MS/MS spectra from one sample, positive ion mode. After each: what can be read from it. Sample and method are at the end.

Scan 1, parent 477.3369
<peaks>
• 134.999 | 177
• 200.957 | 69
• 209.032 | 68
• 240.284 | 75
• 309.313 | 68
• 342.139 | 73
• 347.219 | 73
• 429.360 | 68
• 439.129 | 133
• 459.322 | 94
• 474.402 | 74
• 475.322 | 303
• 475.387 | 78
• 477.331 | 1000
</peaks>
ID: Precursor loses H2O to 459.322. Retention 13.2 min.

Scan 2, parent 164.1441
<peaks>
• 105.036 | 46
• 107.090 | 52
• 119.057 | 47
• 119.075 | 45
• 121.085 | 61
• 134.096 | 245 C9H12N+
• 135.012 | 47
• 135.104 | 616
• 136.107 | 46
• 148.111 | 232 C10H14N+
• 149.122 | 199
• 150.122 | 48
• 162.123 | 49
• 164.143 | 1000 C11H18N+ (precursor)
</peaks>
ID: Ion C11H18N+, likely [M+H]+ of C11H17N; structure open. This scan alone may not settle the call. (p = 0.91). Retention 13.1 min.

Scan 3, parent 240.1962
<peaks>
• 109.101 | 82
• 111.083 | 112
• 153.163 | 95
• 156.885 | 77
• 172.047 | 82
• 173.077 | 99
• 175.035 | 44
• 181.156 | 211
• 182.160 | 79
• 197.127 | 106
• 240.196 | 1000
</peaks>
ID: Tentative composition C14H26NO2+. This scan alone may not settle the call. Retention 12.8 min.

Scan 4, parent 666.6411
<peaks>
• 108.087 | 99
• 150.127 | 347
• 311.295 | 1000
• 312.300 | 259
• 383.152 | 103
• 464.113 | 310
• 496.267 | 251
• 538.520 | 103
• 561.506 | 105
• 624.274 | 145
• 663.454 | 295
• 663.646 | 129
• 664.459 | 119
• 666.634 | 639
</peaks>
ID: Tentative composition C42H84NO4+. Retention 13.4 min.

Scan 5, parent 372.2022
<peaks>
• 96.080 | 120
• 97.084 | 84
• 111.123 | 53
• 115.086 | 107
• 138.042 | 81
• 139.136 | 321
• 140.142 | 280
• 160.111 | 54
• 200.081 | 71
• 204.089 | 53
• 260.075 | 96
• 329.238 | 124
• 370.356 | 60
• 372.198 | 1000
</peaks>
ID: Fragments with one fitting formula: 140.142 C9H18N+, 115.086 C5H11N2O+. Retention 12.4 min.

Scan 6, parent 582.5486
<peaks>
• 220.077 | 104
• 232.127 | 110
• 282.279 | 1000 C18H36NO+
• 283.282 | 323
• 300.285 | 295
• 301.294 | 97
• 345.235 | 159
• 511.373 | 94
• 535.863 | 96
• 552.282 | 96
• 564.532 | 401 C36H70NO3+
• 565.543 | 104
• 578.947 | 110
• 580.414 | 156
</peaks>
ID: Likely the lipid Cer 36:1;O3 (C36H71NO4, [M+H]+). (p = 0.74). Retention 12.2 min.

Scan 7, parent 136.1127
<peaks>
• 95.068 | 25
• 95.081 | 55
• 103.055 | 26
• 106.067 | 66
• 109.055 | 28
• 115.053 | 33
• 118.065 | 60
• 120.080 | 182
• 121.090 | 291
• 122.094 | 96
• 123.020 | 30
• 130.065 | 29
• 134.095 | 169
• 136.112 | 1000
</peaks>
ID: The ion is C9H14N+. This scan alone may not settle the call. Retention 13.1 min.

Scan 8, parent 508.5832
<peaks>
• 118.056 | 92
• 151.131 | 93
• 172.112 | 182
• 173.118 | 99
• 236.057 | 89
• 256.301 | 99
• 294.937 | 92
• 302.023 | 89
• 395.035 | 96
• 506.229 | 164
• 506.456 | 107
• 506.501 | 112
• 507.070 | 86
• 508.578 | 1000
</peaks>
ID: Tentative composition C35H74N+. Retention 13.0 min.

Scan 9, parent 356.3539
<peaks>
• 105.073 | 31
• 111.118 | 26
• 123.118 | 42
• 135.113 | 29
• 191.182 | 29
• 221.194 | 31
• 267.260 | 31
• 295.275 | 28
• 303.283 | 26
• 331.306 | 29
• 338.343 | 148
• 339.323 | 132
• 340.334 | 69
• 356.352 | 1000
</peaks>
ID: Ion C22H46NO2+, likely [M+H]+ of C22H45NO2; structure open. Retention 12.9 min.

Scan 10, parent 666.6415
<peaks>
• 150.126 | 110 C10H16N+
• 151.133 | 93
• 158.964 | 161
• 311.293 | 1000 C20H39O2+
• 312.302 | 108
• 464.105 | 106
• 466.146 | 73
• 495.267 | 79
• 496.268 | 98
• 497.275 | 88
• 551.327 | 74
• 663.459 | 122
• 664.563 | 90
• 666.639 | 275 C42H84NO4+ (precursor)
</peaks>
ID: Tentative composition C42H84NO4+. (p = 0.57). Retention 13.5 min.

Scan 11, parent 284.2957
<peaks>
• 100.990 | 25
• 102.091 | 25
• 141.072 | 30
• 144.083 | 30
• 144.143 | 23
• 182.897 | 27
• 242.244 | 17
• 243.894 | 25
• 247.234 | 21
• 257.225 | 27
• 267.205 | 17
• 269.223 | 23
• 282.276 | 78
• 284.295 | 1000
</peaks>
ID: Tentative composition C18H38NO+. Retention 12.4 min.

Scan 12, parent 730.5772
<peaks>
• 111.118 | 80 C8H15+
• 121.099 | 110
• 146.978 | 95
• 164.006 | 168
• 184.072 | 1000 C5H15NO4P+
• 216.923 | 82
• 365.297 | 77
• 386.154 | 76
• 401.269 | 72
• 524.417 | 80 C31H59NO3P+
• 544.007 | 79
• 589.549 | 485
• 590.559 | 196 C35H77NO3P+
• 591.569 | 102 C39H75O3+
</peaks>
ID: Tentative composition C41H81NO7P+. Likely class: Glycerophospholipids. (p = 0.73). Retention 12.8 min.

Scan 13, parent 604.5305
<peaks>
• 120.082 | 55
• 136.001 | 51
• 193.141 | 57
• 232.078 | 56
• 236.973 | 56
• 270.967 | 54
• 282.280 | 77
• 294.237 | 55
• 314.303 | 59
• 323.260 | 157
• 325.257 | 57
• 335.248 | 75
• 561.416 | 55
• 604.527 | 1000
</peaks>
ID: Tentative composition C36H71NNaO4+. This ion alone may not settle the call. Retention 12.2 min.

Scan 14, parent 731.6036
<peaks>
• 124.997 | 67 C4HN2O3+
• 172.112 | 67 C12H14N+
• 184.074 | 1000
• 185.078 | 136
• 232.924 | 74
• 270.976 | 73
• 309.309 | 78
• 334.255 | 65
• 587.530 | 121
• 589.555 | 324
• 590.551 | 85 C38H72NO3+
• 591.556 | 68
• 728.661 | 67
• 731.599 | 241 C41H84N2O6P+ (precursor)
</peaks>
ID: Tentative composition C41H84N2O6P+. Likely class: Sphingolipids. (p = 0.75). Retention 12.7 min.

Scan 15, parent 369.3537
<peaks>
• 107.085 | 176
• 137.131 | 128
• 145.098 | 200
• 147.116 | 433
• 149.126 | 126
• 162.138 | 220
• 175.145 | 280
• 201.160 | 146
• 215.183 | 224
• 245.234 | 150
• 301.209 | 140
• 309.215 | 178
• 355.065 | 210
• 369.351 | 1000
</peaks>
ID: Tentative composition C27H45+. This scan alone may not settle the call. Retention 12.4 min.

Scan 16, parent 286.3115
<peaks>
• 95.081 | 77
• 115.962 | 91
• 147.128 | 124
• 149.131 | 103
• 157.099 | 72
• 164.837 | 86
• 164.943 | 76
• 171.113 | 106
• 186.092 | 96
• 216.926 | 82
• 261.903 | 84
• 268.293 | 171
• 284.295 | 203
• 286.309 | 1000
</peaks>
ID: Tentative composition C18H40NO+. This scan alone may not settle the call. Retention 12.5 min.

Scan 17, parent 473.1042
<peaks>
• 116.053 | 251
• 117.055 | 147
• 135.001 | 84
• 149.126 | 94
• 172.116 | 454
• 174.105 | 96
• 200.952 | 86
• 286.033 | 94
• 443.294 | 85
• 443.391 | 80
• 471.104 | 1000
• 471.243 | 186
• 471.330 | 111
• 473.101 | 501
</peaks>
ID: Fragments with one fitting formula: 149.126 C6H17N2O2+. Retention 13.1 min.

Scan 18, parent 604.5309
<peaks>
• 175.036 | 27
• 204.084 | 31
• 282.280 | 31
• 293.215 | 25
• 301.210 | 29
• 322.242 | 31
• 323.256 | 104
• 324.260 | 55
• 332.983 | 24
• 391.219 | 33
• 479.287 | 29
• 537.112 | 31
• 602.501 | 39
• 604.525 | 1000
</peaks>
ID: Tentative composition C36H71NNaO4+. This ion alone may not settle the call. Retention 12.4 min.

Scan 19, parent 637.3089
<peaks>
• 147.115 | 200 C11H15+
• 189.162 | 110 C14H21+
• 264.265 | 186
• 337.021 | 291
• 338.024 | 132
• 357.906 | 115
• 377.319 | 150
• 393.087 | 418 C15H23O8P2+
• 394.084 | 148
• 395.096 | 115 C15H25O8P2+
• 525.178 | 359 C25H35O8P2+
• 581.238 | 206 C29H43O8P2+
• 582.244 | 303
• 637.307 | 1000 C33H51O8P2+ (precursor)
</peaks>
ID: Ion C33H51O8P2+, likely [M+H]+ of C33H50O8P2; structure open. This scan alone may not settle the call. (p = 0.73). Retention 12.3 min.
Possible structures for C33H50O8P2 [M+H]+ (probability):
  CC(C)(C)c1ccc(OP2(=O)OCC3(CO2)COP(=O)(Oc2ccc(C(C)(C)C)cc2C(C)(C)C)OC3)c(C(C)(C)C)c1 (0.35)
  something else (0.65)

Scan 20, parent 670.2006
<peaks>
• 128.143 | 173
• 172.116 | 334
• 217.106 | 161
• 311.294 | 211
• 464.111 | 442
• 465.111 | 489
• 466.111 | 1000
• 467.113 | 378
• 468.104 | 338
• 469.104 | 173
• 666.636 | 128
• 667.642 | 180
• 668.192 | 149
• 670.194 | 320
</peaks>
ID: Fragments with one fitting formula: 128.143 C8H18N+. Tentative formulas, best first: C26H40NO17S+ (81% of fragment height). Retention 13.1 min.

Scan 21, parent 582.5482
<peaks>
• 165.048 | 115
• 234.211 | 107
• 282.278 | 1000 C18H36NO+
• 283.280 | 266
• 284.849 | 96
• 300.287 | 420 C18H38NO2+
• 302.937 | 127
• 342.219 | 108
• 343.247 | 90
• 379.157 | 91
• 564.466 | 98
• 564.531 | 322 C36H70NO3+
• 565.539 | 105
• 580.417 | 464
</peaks>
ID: Likely the lipid Cer 36:1;O3 (C36H71NO4, [M+H]+). (p = 0.74). Retention 12.3 min.

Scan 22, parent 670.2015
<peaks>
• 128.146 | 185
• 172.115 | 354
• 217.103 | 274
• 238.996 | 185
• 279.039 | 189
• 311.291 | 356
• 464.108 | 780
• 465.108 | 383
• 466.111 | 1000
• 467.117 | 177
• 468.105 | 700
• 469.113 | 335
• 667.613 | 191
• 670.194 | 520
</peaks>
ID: Tentative formulas, best first: C26H40NO17S+ (80% of fragment height). Retention 13.2 min.

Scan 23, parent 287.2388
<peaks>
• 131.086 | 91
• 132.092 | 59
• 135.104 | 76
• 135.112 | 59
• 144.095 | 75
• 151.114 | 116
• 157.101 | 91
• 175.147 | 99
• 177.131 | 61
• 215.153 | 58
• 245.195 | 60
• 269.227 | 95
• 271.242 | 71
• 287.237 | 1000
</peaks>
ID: Tentative composition C20H31O+. Retention 12.4 min.

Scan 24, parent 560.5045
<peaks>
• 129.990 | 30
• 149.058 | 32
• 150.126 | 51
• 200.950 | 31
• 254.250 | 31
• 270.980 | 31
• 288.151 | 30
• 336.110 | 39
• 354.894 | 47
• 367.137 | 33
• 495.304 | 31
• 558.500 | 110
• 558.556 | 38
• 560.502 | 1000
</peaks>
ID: The ion is C34H67NNaO3+. This ion alone may not settle the call. Retention 13.3 min.

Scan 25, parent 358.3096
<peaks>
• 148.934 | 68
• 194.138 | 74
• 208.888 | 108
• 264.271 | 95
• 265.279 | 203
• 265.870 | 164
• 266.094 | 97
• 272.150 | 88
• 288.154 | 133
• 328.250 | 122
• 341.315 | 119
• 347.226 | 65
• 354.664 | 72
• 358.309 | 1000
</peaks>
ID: Tentative composition C22H41NNaO+. This ion alone may not settle the call. Retention 12.8 min.

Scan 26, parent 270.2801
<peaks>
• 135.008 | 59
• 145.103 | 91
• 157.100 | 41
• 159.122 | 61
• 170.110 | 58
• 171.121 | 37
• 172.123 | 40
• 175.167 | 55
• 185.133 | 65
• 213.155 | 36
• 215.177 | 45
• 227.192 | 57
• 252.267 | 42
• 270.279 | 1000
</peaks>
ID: Tentative composition C17H36NO+. This scan alone may not settle the call. Retention 13.0 min.

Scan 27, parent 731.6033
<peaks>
• 97.101 | 108 C7H13+
• 125.006 | 56
• 184.073 | 1000 C5H15NO4P+
• 185.075 | 97
• 190.931 | 59
• 309.299 | 57
• 385.196 | 57
• 423.266 | 52
• 588.550 | 77
• 589.548 | 316
• 590.548 | 77
• 727.705 | 55
• 728.473 | 53
• 731.597 | 172 C41H84N2O6P+ (precursor)
</peaks>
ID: Tentative composition C41H84N2O6P+. (p = 0.65). Retention 12.7 min.

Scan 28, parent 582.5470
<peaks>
• 173.082 | 70 C8H13O4+
• 189.039 | 68
• 260.944 | 81
• 282.277 | 1000 C18H36NO+
• 283.272 | 121
• 299.938 | 77
• 300.289 | 93 C18H38NO2+
• 308.288 | 75
• 347.253 | 70
• 381.949 | 72
• 536.564 | 76
• 564.530 | 246 C36H70NO3+
• 565.530 | 115
• 580.416 | 88
</peaks>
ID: Likely the lipid Cer 36:1;O3 (C36H71NO4, [M+H]+). (p = 0.74). Retention 12.4 min.

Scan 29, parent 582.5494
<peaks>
• 163.151 | 64
• 282.278 | 1000 C18H36NO+
• 283.284 | 196
• 284.297 | 116 C18H38NO+
• 299.875 | 76
• 300.288 | 175 C18H38NO2+
• 301.297 | 94
• 348.158 | 82
• 551.683 | 96
• 564.533 | 241 C36H70NO3+
• 565.529 | 118
• 580.418 | 80
• 580.456 | 123
• 582.542 | 105 C36H72NO4+ (precursor)
</peaks>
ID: A weak lead: Cer 36:1;O3, C36H71NO4, [M+H]+. (p = 0.64). Retention 12.4 min.

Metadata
Sample origin: Streptococcus parasanguinis
Instrument: maXis
This injection: material: biofilm extract
Title: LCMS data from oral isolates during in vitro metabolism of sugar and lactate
Keywords: oral bacteria
